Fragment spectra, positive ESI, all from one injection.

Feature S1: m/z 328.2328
86.098: 6.7 / 89.060: 84.0 (C4H9O2+) / 133.086: 75.3 (C6H13O3+) / 177.114: 29.7 (C11H15NO+•) / 187.030: 8.4 / 215.066: 33.1 / 283.174: 100.0 (C12H27O7+) / 284.183: 15.2 / 301.052: 12.9 / 310.131: 7.3
What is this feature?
Best ion formula, uncertain: C14H34NO7+. Class: Organooxygen compounds. This scan alone may not settle the call. Observed at 47 s.

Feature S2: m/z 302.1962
81.070: 8.0 (C6H9+) / 86.098: 14.3 / 102.092: 100.0 (C5H12NO+) / 123.044: 13.7 (C7H7O2+) / 123.117: 28.8 (C9H15+) / 137.060: 18.3 (C8H9O2+) / 147.044: 8.2 (C9H7O2+) / 151.039: 34.8 (C8H7O3+) / 288.186: 15.8 / 302.196: 74.1 (C15H28NO5+ (precursor))
What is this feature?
[M+H]+ of C15H27NO5; best candidate, uncertain: CC1(C)CC(OC(=O)CCC(=O)O)CC(C)(C)N1CCO. Observed at 47 s.
Possible structures for C15H27NO5 [M+H]+ (probability): 0.70 CC1(C)CC(OC(=O)CCC(=O)O)CC(C)(C)N1CCO; 0.30 not listed

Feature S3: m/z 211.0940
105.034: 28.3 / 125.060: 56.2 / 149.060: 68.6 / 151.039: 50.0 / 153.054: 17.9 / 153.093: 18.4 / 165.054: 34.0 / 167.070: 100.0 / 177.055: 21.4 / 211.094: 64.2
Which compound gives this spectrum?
Best ion formula, uncertain: C9H16NaO4+. Another ion of the same compound would help confirm this. Observed at 48 s.

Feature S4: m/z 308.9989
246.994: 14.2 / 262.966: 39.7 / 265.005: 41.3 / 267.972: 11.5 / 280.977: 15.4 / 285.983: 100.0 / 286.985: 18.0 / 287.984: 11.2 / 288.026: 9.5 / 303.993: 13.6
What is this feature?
Probably not a sample metabolite as such: iron adduct ion, FeC11H13N2O3S+. Observed at 48 s.

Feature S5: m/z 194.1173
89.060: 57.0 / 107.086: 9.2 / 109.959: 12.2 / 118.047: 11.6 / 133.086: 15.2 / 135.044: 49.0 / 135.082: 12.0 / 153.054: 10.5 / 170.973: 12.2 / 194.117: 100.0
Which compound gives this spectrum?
Composition C11H16NO2+; not identified further. Observed at 48 s.

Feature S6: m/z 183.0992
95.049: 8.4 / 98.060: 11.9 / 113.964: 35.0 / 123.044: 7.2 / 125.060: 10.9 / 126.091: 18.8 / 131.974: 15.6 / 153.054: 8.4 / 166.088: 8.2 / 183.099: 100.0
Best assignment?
Composition C6H11N6O+; not identified further. Observed at 49 s.

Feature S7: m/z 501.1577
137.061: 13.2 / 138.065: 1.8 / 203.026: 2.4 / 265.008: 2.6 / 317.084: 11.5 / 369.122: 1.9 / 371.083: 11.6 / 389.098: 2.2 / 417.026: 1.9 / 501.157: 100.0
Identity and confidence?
Composition C20H30NaO13+; not identified further. This scan alone may not settle the call. Observed at 49 s.

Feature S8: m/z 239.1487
89.060: 100.0 (C4H9O2+) / 95.050: 7.1 (C6H7O+) / 99.044: 8.3 (C5H7O2+) / 107.087: 5.5 / 133.086: 47.2 (C6H13O3+) / 151.098: 5.3 / 163.075: 6.9 / 177.114: 5.4 / 195.123: 18.5 (C8H19O5+) / 239.152: 8.6
What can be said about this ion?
[M+H]+ of C10H22O6; best candidate, uncertain: pentaethylene glycol, OCCOCCOCCOCCOCCO. This scan alone may not settle the call. Observed at 49 s.
Possible structures for C10H22O6 [M+H]+ (probability): 0.70 pentaethylene glycol, OCCOCCOCCOCCOCCO; 0.30 not listed

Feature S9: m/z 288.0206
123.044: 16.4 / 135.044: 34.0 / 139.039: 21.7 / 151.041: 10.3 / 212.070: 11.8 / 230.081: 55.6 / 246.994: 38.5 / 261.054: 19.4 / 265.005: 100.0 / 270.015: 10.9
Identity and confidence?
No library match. Formula: undetermined. Observed at 49 s.

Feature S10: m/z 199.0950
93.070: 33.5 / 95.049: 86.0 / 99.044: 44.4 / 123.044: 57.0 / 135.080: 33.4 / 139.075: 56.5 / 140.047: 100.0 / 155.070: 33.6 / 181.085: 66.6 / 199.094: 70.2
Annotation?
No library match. Formula: undetermined. Mass differences fit H2O to 181.085, C2H4O2 to 139.075, CH2O2 + H2O to 135.080. By mass alone: 135.080 C9H11O+, 123.044 C7H7O2+, 99.044 C5H7O2+, 95.049 C6H7O+, 93.070 C7H9+. Observed at 50 s.

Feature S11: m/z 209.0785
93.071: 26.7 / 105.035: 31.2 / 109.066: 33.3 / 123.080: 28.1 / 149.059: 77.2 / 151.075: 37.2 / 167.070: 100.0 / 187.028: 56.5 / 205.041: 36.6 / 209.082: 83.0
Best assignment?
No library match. Formula: undetermined. Observed at 50 s.

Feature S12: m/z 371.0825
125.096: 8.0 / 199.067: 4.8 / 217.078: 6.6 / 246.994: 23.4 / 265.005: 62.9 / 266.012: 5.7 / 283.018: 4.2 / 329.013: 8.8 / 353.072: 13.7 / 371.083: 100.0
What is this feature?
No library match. Formula candidates: C13H15N4O9+ (67% of fragment height). Top candidate: [M+H]+ of C13H14N4O9. If C13H15N4O9+: fragments: 353.072 C13H13N4O8+, 283.018 C10H7N2O8+, 265.005 C5H5N4O9+, 246.994 C5H3N4O8+. Mass differences fit H2O to 353.072. Observed at 51 s.

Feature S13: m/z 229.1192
84.045: 64.2 (C4H6NO+) / 86.097: 43.5 (C5H12N+) / 115.087: 8.6 (C5H11N2O+) / 116.071: 27.9 (C5H10NO2+) / 118.086: 56.2 (C5H12NO2+) / 155.118: 8.7 (C8H15N2O+) / 167.070: 14.7 (C9H11O3+) / 183.113: 100.0 (C9H15N2O2+) / 184.116: 12.2 / 229.120: 12.2 (C10H17N2O4+ (precursor))
Which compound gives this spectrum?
Best ion formula, uncertain: C10H17N2O4+. This scan alone may not settle the call. Observed at 51 s.
Possible structures for C10H16N2O4 [M+H]+ (probability): 0.44 Pyroglutamylvaline, CC(C)C(NC(=O)C1CCC(=O)N1)C(=O)O; 0.03 3-(3,6-dioxo-5-propan-2-ylpiperazin-2-yl)propanoic acid, CC(C)C1NC(=O)C(CCC(=O)O)NC1=O; 0.53 not listed

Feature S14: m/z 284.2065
89.060: 74.0 (C4H9O2+) / 133.086: 64.7 (C6H13O3+) / 239.148: 100.0 (C10H23O6+) / 240.152: 13.3 / 261.001: 11.8 / 261.960: 18.6 / 262.967: 29.7 / 279.011: 24.7 / 279.969: 29.3 / 280.977: 14.4
Which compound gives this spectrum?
Best ion formula, uncertain: C12H30NO6+. Observed at 52 s.

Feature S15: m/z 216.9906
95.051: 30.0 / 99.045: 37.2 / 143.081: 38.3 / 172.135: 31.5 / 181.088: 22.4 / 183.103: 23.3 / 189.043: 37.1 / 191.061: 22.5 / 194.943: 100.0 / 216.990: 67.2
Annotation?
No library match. Formula: undetermined. Observed at 52 s.

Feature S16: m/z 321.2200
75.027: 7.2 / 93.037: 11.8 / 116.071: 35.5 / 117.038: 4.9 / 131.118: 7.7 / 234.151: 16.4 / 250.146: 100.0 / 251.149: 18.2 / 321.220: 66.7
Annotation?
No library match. Formula: undetermined. By mass alone: 131.118 C6H15N2O+, 116.071 C5H10NO2+. Observed at 52 s.

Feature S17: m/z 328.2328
89.061: 92.2 / 120.067: 10.4 / 133.086: 69.0 (C6H13O3+) / 177.114: 27.0 (C11H15NO+•) / 187.030: 16.9 / 205.040: 6.5 / 217.078: 6.4 / 265.010: 19.2 / 283.175: 100.0 (C12H27O7+) / 284.183: 16.8
Annotation?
Best ion formula, uncertain: C14H34NO7+. This scan alone may not settle the call. Observed at 52 s.

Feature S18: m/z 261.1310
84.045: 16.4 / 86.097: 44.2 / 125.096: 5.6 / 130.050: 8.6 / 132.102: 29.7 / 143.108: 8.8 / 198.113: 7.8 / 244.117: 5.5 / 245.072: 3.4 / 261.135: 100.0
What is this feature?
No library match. Formula: undetermined. By mass alone: 132.102 C6H14NO2+, 86.097 C5H12N+, 84.045 C4H6NO+. Possible markers: 86.097 (leucine or isoleucine immonium), 84.045 (glutamate or glutamine fragment). Observed at 53 s.

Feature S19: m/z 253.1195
109.066: 7.1 / 120.081: 83.3 (C8H10N+) / 121.086: 10.7 / 166.086: 100.0 (C9H12NO2+) / 167.092: 8.7 / 207.113: 24.6 (C11H15N2O2+) / 235.108: 19.2 (C12H15N2O3+) / 253.121: 40.2 (C12H17N2O4+ (precursor))
What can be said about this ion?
[M+H]+ of C12H16N2O4; probably Ser-phe, NC(CO)C(=O)NC(Cc1ccccc1)C(=O)O or a near isomer. Class: Carboxylic acids and derivatives. Observed at 53 s.
Possible structures for C12H16N2O4 [M+H]+ (probability): 0.88 Ser-phe, NC(CO)C(=O)NC(Cc1ccccc1)C(=O)O; 0.12 not listed

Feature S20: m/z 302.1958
81.070: 5.7 (C6H9+) / 86.097: 8.0 (C5H12N+) / 102.092: 100.0 (C5H12NO+) / 103.095: 6.6 / 123.044: 5.0 (C7H7O2+) / 123.117: 25.6 (C9H15+) / 137.059: 8.8 (C8H9O2+) / 151.039: 11.4 (C8H7O3+) / 288.186: 7.8 / 302.195: 65.6 (C15H28NO5+ (precursor))
Identity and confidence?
Likely CC1(C)CC(OC(=O)CCC(=O)O)CC(C)(C)N1CCO (C15H27NO5, [M+H]+). Observed at 53 s.
Possible structures for C15H27NO5 [M+H]+ (probability): 0.71 CC1(C)CC(OC(=O)CCC(=O)O)CC(C)(C)N1CCO; 0.29 not listed

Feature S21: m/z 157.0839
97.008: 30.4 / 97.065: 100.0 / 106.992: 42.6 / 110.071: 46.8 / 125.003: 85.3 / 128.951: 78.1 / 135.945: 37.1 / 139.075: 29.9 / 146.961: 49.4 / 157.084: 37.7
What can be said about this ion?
Best ion formula, uncertain: C6H14NaO3+. The call may need more than this one scan. Some main peaks are unassigned, so the spectrum may be mixed. Observed at 53 s.

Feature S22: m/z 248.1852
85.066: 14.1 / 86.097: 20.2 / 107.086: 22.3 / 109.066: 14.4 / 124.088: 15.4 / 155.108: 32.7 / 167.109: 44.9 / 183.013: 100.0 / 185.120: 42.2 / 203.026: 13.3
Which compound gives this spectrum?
Best ion formula, uncertain: C12H26NO4+. Some main peaks are unassigned, so the spectrum may be mixed. Observed at 53 s.

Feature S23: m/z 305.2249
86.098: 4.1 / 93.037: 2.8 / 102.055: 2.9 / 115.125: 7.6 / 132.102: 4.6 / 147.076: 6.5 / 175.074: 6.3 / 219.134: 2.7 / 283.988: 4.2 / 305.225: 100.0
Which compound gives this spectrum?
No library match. Formula: undetermined. By mass alone: 132.102 C6H14NO2+, 102.055 C4H8NO2+. Observed at 54 s.

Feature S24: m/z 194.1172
89.060: 27.9 / 98.060: 8.6 (C5H8NO+) / 107.049: 7.2 (C7H7O+) / 109.959: 7.4 / 118.047: 11.6 / 135.044: 46.9 (C8H7O2+) / 149.059: 7.0 (C9H9O2+) / 149.097: 7.0 (C10H13O+) / 170.973: 8.1 / 194.117: 100.0 (C11H16NO2+ (precursor))
Identity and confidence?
Ion C11H16NO2+, likely [M+H]+ of C11H15NO2; structure open. Observed at 54 s.

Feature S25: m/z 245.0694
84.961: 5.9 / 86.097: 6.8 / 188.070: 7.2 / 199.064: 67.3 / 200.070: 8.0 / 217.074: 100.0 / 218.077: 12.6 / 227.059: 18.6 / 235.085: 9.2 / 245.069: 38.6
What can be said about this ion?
Reads as metal adduct ion. Observed at 55 s.

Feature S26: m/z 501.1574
137.060: 26.0 (C8H9O2+) / 203.023: 14.7 / 221.035: 3.4 / 265.008: 8.2 / 317.088: 3.5 / 331.075: 10.4 / 353.077: 3.3 / 371.082: 36.1 (C12H19O13+) / 389.099: 12.3 / 501.157: 100.0 (C20H30NaO13+ (precursor))
Annotation?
Ion C20H30NaO13+, likely [M+Na]+ of C20H30O13; structure open. This scan alone may not settle the call. Observed at 55 s.

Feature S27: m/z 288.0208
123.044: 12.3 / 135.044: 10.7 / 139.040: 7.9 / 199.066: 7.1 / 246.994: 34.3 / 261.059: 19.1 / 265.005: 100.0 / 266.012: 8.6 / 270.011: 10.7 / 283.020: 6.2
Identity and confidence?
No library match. Formula: undetermined. Mass differences fit H2O to 270.011. Observed at 55 s.

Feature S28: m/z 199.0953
95.050: 63.9 (C6H7O+) / 99.044: 28.5 (C5H7O2+) / 123.044: 34.5 (C7H7O2+) / 135.080: 25.1 (C9H11O+) / 139.075: 35.3 (C8H11O2+) / 140.047: 100.0 (C7H8O3+•) / 155.070: 33.2 (C8H11O3+) / 163.075: 19.1 (C10H11O2+) / 181.086: 51.5 (C10H13O3+) / 199.095: 20.5 (C10H15O4+ (precursor))
Identity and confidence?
Ion C10H15O4+, likely [M+H]+ of C10H14O4; structure open. This scan alone may not settle the call. Observed at 56 s.

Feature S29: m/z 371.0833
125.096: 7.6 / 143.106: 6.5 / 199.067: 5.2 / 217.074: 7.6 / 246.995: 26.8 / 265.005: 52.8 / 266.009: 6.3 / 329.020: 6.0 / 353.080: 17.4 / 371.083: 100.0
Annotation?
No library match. Formula: undetermined. By mass alone: 143.106 C8H15O2+. Observed at 56 s.

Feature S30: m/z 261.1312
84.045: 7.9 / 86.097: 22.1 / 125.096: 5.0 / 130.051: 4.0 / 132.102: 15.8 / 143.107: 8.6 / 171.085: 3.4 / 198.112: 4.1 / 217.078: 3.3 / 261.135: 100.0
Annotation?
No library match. Formula: undetermined. By mass alone: 143.107 C8H15O2+, 132.102 C6H14NO2+, 86.097 C5H12N+, 84.045 C4H6NO+. Possible markers: 86.097 (leucine or isoleucine immonium), 84.045 (glutamate or glutamine fragment). Observed at 58 s.

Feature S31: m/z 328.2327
89.060: 76.6 (C4H9O2+) / 133.086: 69.7 (C6H13O3+) / 177.114: 18.9 (C11H15NO+•) / 187.030: 20.1 / 199.067: 18.2 / 205.040: 12.7 / 217.078: 17.9 / 265.010: 19.3 / 283.175: 100.0 (C12H27O7+) / 284.182: 19.4
Identity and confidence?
Best ion formula, uncertain: C14H34NO7+. The call may need more than this one scan. Observed at 58 s.
Possible structures for C14H30O7 [M+NH4]+ (probability): 0.22 CCC(CO)(CO)COCCOCCOCCOCCO; 0.78 not listed

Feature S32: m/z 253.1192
103.040: 6.9 / 120.081: 63.7 (C8H10N+) / 121.084: 8.9 / 125.097: 4.2 / 166.086: 100.0 (C9H12NO2+) / 167.090: 12.4 / 207.113: 25.8 (C11H15N2O2+) / 235.109: 7.2 (C12H15N2O3+) / 253.120: 24.8 (C12H17N2O4+ (precursor))
Which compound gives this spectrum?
Tentatively Ser-phe, NC(CO)C(=O)NC(Cc1ccccc1)C(=O)O or a related isomer (C12H16N2O4, [M+H]+). Class: Carboxylic acids and derivatives. This scan alone may not settle the call. Observed at 59 s.
Possible structures for C12H16N2O4 [M+H]+ (probability): 0.61 Ser-phe, NC(CO)C(=O)NC(Cc1ccccc1)C(=O)O; 0.39 not listed

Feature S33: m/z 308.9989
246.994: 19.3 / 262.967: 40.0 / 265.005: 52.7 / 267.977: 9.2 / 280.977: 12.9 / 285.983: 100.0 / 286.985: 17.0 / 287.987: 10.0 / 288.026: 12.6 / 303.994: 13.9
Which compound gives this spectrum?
Probably not a sample metabolite as such: iron adduct ion, FeC11H13N2O3S+. Observed at 60 s.

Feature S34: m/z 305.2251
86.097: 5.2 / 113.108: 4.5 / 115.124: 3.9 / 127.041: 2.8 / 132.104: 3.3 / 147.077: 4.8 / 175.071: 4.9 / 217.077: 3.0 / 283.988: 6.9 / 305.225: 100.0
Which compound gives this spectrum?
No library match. Formula: undetermined. By mass alone: 113.108 C6H13N2+, 86.097 C5H12N+. Possible markers: 86.097 (leucine or isoleucine immonium). Observed at 60 s.

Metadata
Sample origin: Homo sapiens
Mass spectrometer: Q Exactive
Study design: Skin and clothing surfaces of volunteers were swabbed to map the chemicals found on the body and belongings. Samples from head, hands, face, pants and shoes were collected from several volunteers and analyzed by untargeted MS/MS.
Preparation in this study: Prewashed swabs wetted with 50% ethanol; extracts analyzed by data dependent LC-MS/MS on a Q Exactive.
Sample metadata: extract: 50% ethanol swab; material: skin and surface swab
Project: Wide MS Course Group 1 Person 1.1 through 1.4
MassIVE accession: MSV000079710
